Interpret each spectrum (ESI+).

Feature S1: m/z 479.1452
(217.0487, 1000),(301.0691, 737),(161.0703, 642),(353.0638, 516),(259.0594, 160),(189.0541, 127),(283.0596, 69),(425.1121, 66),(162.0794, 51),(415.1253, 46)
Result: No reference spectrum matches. Ranked ion formulas (unconfirmed): C25H23N2O8+ (90% of fragment height). It comes off at 2875 s.

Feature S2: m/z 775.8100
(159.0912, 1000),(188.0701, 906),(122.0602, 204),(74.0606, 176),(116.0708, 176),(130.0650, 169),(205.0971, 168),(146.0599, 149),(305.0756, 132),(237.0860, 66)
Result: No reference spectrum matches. Formula: undetermined. Small ions: 159.0912 C10H11N2+, 130.0650 C9H8N+, 122.0602 C7H8NO+, 116.0708 C5H10NO2+, 74.0606 C3H8NO+. It comes off at 2849 s.

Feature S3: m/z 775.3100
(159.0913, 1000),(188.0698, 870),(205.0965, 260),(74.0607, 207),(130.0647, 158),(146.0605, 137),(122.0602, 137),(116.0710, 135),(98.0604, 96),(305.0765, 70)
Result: Ion formula probably C42H43N6O9+. (p = 0.52). It comes off at 2843 s.
Annotated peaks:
- 74.0607 C3H8NO+
- 98.0604 C5H8NO+
- 116.0710 C5H10NO2+
- 122.0602 C7H8NO+
- 130.0647 C9H8N+
- 146.0605 C9H8NO+
- 159.0913 C10H11N2+
- 188.0698 C11H10NO2+
- 205.0965 C11H13N2O2+

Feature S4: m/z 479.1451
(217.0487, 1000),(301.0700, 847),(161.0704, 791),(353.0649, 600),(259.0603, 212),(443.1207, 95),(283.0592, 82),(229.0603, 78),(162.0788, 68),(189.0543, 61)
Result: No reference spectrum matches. Ranked ion formulas (unconfirmed): C25H23N2O8+ (84% of fragment height). It comes off at 2877 s.

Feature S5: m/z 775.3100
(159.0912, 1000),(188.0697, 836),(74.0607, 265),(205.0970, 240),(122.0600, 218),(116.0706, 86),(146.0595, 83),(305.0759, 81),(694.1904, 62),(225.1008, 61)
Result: Ion formula probably C42H43N6O9+. (p = 0.52). It comes off at 2852 s.
Annotated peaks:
- 74.0607 C3H8NO+
- 116.0706 C5H10NO2+
- 122.0600 C7H8NO+
- 146.0595 C9H8NO+
- 159.0912 C10H11N2+
- 188.0697 C11H10NO2+
- 205.0970 C11H13N2O2+

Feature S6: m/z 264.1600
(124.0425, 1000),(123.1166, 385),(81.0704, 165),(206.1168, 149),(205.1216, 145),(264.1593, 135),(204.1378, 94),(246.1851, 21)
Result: Ion formula probably C15H22NO3+. Some main peaks are unassigned, so the spectrum may be mixed. It comes off at 2842 s.

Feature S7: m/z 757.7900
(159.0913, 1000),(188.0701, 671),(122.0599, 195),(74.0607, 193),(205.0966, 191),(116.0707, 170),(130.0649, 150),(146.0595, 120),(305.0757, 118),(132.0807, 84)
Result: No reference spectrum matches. Formula: undetermined. Small ions: 159.0913 C10H11N2+, 132.0807 C9H10N+, 130.0649 C9H8N+, 122.0599 C7H8NO+, 116.0707 C5H10NO2+, 74.0607 C3H8NO+. It comes off at 2843 s.

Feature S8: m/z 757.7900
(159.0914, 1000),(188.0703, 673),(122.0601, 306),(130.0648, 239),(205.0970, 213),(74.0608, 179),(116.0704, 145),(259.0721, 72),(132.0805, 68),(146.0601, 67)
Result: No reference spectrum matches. Formula: undetermined. Small ions: 159.0914 C10H11N2+, 132.0805 C9H10N+, 130.0648 C9H8N+, 122.0601 C7H8NO+, 116.0704 C5H10NO2+, 74.0608 C3H8NO+. It comes off at 2877 s.

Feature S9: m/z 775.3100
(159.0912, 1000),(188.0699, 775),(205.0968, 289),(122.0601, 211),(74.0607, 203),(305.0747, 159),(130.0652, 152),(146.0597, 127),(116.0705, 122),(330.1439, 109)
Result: Ion formula probably C42H43N6O9+. (p = 0.52). It comes off at 2867 s.
Annotated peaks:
- 74.0607 C3H8NO+
- 116.0705 C5H10NO2+
- 122.0601 C7H8NO+
- 130.0652 C9H8N+
- 146.0597 C9H8NO+
- 159.0912 C10H11N2+
- 188.0699 C11H10NO2+
- 205.0968 C11H13N2O2+
- 330.1439 C17H20N3O4+

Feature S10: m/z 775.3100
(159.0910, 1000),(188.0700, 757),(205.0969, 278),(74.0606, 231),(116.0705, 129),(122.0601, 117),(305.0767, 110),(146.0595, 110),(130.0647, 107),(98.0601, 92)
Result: Ion formula probably C42H43N6O9+. (p = 0.52). It comes off at 2849 s.
Annotated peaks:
- 74.0606 C3H8NO+
- 98.0601 C5H8NO+
- 116.0705 C5H10NO2+
- 122.0601 C7H8NO+
- 130.0647 C9H8N+
- 146.0595 C9H8NO+
- 159.0910 C10H11N2+
- 188.0700 C11H10NO2+
- 205.0969 C11H13N2O2+

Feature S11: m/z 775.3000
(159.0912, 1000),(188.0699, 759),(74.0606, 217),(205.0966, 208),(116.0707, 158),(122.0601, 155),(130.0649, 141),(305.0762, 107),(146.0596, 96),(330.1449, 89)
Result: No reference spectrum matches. Formula: undetermined. Small ions: 159.0912 C10H11N2+, 130.0649 C9H8N+, 122.0601 C7H8NO+, 116.0707 C5H10NO2+, 74.0606 C3H8NO+. It comes off at 2871 s.

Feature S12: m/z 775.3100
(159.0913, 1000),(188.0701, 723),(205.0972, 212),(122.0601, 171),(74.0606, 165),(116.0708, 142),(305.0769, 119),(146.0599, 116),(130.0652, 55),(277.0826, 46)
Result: Ion formula probably C42H43N6O9+. (p = 0.52). It comes off at 2872 s.
Annotated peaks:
- 74.0606 C3H8NO+
- 116.0708 C5H10NO2+
- 122.0601 C7H8NO+
- 130.0652 C9H8N+
- 146.0599 C9H8NO+
- 159.0913 C10H11N2+
- 188.0701 C11H10NO2+
- 205.0972 C11H13N2O2+

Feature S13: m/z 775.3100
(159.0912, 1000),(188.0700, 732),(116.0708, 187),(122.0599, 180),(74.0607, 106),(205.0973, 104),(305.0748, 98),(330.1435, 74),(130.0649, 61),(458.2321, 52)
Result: Ion formula probably C42H43N6O9+. (p = 0.52). It comes off at 2853 s.
Annotated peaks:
- 74.0607 C3H8NO+
- 116.0708 C5H10NO2+
- 122.0599 C7H8NO+
- 130.0649 C9H8N+
- 159.0912 C10H11N2+
- 188.0700 C11H10NO2+
- 205.0973 C11H13N2O2+
- 330.1435 C17H20N3O4+

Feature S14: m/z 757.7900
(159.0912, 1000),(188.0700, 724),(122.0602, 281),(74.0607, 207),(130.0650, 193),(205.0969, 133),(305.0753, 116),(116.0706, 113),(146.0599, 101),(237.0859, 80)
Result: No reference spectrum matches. Formula: undetermined. Small ions: 159.0912 C10H11N2+, 130.0650 C9H8N+, 122.0602 C7H8NO+, 116.0706 C5H10NO2+, 74.0607 C3H8NO+. It comes off at 2853 s.

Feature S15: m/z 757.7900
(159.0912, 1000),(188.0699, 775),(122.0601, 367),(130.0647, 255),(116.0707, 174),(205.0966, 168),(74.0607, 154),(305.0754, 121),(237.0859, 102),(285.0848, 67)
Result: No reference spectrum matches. Formula: undetermined. Small ions: 159.0912 C10H11N2+, 130.0647 C9H8N+, 122.0601 C7H8NO+, 116.0707 C5H10NO2+, 74.0607 C3H8NO+. It comes off at 2854 s.

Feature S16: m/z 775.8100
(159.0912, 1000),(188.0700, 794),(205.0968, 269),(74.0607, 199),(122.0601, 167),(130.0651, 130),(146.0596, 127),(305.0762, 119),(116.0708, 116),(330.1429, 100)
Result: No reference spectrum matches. Formula: undetermined. Small ions: 159.0912 C10H11N2+, 130.0651 C9H8N+, 122.0601 C7H8NO+, 116.0708 C5H10NO2+, 74.0607 C3H8NO+. It comes off at 2844 s.

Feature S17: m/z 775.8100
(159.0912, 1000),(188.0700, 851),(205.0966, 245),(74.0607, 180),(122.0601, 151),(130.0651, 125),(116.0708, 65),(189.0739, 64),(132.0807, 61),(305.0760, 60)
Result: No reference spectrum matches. Formula: undetermined. Small ions: 159.0912 C10H11N2+, 132.0807 C9H10N+, 130.0651 C9H8N+, 122.0601 C7H8NO+, 116.0708 C5H10NO2+, 74.0607 C3H8NO+. It comes off at 2874 s.

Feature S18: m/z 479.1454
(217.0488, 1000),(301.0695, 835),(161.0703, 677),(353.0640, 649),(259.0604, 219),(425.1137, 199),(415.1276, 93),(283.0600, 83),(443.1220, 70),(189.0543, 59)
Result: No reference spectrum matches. Ranked ion formulas (unconfirmed): C25H23N2O8+ (83% of fragment height). Mass differences fit 3 H2O to 425.1137. It comes off at 2860 s.

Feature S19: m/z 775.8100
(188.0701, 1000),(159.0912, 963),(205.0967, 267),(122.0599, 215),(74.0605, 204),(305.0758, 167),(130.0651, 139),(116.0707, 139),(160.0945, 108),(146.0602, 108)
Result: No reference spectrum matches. Formula: undetermined. Small ions: 159.0912 C10H11N2+, 130.0651 C9H8N+, 116.0707 C5H10NO2+, 74.0605 C3H8NO+. It comes off at 2847 s.

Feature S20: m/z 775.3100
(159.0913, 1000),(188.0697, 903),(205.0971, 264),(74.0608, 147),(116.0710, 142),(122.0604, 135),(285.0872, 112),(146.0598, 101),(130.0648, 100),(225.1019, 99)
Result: Ion formula probably C42H43N6O9+. (p = 0.52). It comes off at 2850 s.
Annotated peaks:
- 74.0608 C3H8NO+
- 116.0710 C5H10NO2+
- 122.0604 C7H8NO+
- 130.0648 C9H8N+
- 146.0598 C9H8NO+
- 159.0913 C10H11N2+
- 188.0697 C11H10NO2+
- 205.0971 C11H13N2O2+
- 225.1019 C14H13N2O+

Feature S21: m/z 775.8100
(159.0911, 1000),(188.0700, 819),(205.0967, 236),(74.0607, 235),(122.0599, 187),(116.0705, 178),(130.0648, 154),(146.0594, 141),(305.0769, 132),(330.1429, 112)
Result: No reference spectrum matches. Formula: undetermined. Small ions: 159.0911 C10H11N2+, 130.0648 C9H8N+, 116.0705 C5H10NO2+, 74.0607 C3H8NO+. It comes off at 2871 s.

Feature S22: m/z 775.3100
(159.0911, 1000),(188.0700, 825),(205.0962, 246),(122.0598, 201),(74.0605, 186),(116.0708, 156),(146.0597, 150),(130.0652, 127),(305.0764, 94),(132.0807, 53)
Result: Ion formula probably C42H43N6O9+. (p = 0.52). It comes off at 2866 s.
Annotated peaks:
- 74.0605 C3H8NO+
- 116.0708 C5H10NO2+
- 122.0598 C7H8NO+
- 130.0652 C9H8N+
- 132.0807 C9H10N+
- 146.0597 C9H8NO+
- 159.0911 C10H11N2+
- 188.0700 C11H10NO2+
- 205.0962 C11H13N2O2+

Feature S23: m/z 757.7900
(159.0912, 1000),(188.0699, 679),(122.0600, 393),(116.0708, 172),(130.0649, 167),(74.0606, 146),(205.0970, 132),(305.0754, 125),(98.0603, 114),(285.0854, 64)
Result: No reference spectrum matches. Formula: undetermined. Small ions: 159.0912 C10H11N2+, 130.0649 C9H8N+, 122.0600 C7H8NO+, 116.0708 C5H10NO2+, 98.0603 C5H8NO+, 74.0606 C3H8NO+. It comes off at 2859 s.

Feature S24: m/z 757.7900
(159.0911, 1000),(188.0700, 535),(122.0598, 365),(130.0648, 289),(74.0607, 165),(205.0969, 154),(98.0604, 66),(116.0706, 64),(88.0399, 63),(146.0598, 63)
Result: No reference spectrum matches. Formula: undetermined. Small ions: 159.0911 C10H11N2+, 130.0648 C9H8N+, 116.0706 C5H10NO2+, 98.0604 C5H8NO+, 88.0399 C3H6NO2+, 74.0607 C3H8NO+. It comes off at 2857 s.

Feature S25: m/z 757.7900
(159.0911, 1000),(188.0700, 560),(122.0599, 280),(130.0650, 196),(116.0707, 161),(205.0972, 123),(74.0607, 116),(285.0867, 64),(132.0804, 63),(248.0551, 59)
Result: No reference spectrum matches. Formula: undetermined. Small ions: 159.0911 C10H11N2+, 132.0804 C9H10N+, 130.0650 C9H8N+, 116.0707 C5H10NO2+, 74.0607 C3H8NO+. It comes off at 2856 s.

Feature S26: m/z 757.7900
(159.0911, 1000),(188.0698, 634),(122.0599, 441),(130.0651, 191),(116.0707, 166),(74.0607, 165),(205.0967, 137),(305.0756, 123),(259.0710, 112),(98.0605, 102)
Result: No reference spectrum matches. Formula: undetermined. Small ions: 159.0911 C10H11N2+, 130.0651 C9H8N+, 122.0599 C7H8NO+, 116.0707 C5H10NO2+, 98.0605 C5H8NO+, 74.0607 C3H8NO+. It comes off at 2860 s.

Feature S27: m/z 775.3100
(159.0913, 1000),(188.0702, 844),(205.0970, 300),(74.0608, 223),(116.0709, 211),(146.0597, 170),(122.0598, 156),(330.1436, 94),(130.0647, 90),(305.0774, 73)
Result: Ion formula probably C42H43N6O9+. (p = 0.52). It comes off at 2847 s.
Annotated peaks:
- 74.0608 C3H8NO+
- 116.0709 C5H10NO2+
- 122.0598 C7H8NO+
- 130.0647 C9H8N+
- 146.0597 C9H8NO+
- 159.0913 C10H11N2+
- 188.0702 C11H10NO2+
- 205.0970 C11H13N2O2+
- 330.1436 C17H20N3O4+

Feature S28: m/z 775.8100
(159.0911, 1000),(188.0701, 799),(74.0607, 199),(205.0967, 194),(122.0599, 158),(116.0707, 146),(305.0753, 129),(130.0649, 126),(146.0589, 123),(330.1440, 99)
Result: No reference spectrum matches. Formula: undetermined. Small ions: 159.0911 C10H11N2+, 130.0649 C9H8N+, 122.0599 C7H8NO+, 116.0707 C5H10NO2+, 74.0607 C3H8NO+. It comes off at 2846 s.

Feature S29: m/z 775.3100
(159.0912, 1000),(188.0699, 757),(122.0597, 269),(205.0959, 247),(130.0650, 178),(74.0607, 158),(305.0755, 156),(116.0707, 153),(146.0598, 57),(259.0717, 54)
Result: Ion formula probably C42H43N6O9+. (p = 0.52). It comes off at 2844 s.
Annotated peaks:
- 74.0607 C3H8NO+
- 116.0707 C5H10NO2+
- 122.0597 C7H8NO+
- 130.0650 C9H8N+
- 146.0598 C9H8NO+
- 159.0912 C10H11N2+
- 188.0699 C11H10NO2+
- 205.0959 C11H13N2O2+
- 305.0755 C14H13N2O6+

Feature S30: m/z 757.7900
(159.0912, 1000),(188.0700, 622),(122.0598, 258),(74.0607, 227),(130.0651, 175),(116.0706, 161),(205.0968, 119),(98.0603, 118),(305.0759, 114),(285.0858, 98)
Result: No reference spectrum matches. Formula: undetermined. Small ions: 159.0912 C10H11N2+, 130.0651 C9H8N+, 116.0706 C5H10NO2+, 98.0603 C5H8NO+, 74.0607 C3H8NO+. It comes off at 2863 s.

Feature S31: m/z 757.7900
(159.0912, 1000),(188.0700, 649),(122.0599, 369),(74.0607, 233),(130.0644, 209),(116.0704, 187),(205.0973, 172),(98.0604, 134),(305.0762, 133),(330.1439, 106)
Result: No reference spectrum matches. Formula: undetermined. Small ions: 159.0912 C10H11N2+, 130.0644 C9H8N+, 116.0704 C5H10NO2+, 98.0604 C5H8NO+, 74.0607 C3H8NO+. It comes off at 2862 s.

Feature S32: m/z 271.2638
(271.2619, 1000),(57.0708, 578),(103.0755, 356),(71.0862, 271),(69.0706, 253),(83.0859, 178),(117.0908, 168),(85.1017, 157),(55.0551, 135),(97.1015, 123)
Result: C17H35O2+; most likely C17H34O2 as [M+H]+. No structure assigned. Likely class: Fatty Acyls. (p = 0.98). It comes off at 2881 s.
Possible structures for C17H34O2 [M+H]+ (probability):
- Methyl hexadecanoate, CCCCCCCCCCCCCCCC(=O)OC: 0.38
- none of these: 0.62
Annotated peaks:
- 55.0551 C4H7+
- 69.0706 C5H9+
- 71.0862 C5H11+
- 83.0859 C6H11+
- 85.1017 C6H13+
- 97.1015 C7H13+
- 103.0755 C5H11O2+
- 117.0908 C6H13O2+
- 271.2619 precursor

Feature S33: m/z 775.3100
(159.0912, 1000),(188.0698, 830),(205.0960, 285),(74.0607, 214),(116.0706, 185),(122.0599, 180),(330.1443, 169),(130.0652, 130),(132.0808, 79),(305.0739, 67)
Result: Ion formula probably C42H43N6O9+. (p = 0.52). It comes off at 2874 s.
Annotated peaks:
- 74.0607 C3H8NO+
- 116.0706 C5H10NO2+
- 122.0599 C7H8NO+
- 130.0652 C9H8N+
- 132.0808 C9H10N+
- 159.0912 C10H11N2+
- 188.0698 C11H10NO2+
- 205.0960 C11H13N2O2+
- 330.1443 C17H20N3O4+

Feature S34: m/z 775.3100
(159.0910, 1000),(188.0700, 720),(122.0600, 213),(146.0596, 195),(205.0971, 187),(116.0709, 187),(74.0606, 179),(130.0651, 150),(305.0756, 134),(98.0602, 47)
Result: Ion formula probably C42H43N6O9+. (p = 0.52). It comes off at 2846 s.
Annotated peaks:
- 74.0606 C3H8NO+
- 98.0602 C5H8NO+
- 116.0709 C5H10NO2+
- 122.0600 C7H8NO+
- 130.0651 C9H8N+
- 146.0596 C9H8NO+
- 159.0910 C10H11N2+
- 188.0700 C11H10NO2+
- 205.0971 C11H13N2O2+
- 305.0756 C14H13N2O6+

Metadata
Sample origin: Streptomyces coelicolor
MS platform: Diones UltiMate 3000
Preparation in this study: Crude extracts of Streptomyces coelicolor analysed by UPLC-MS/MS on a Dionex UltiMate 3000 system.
Data set: Streptomyces data August 2019
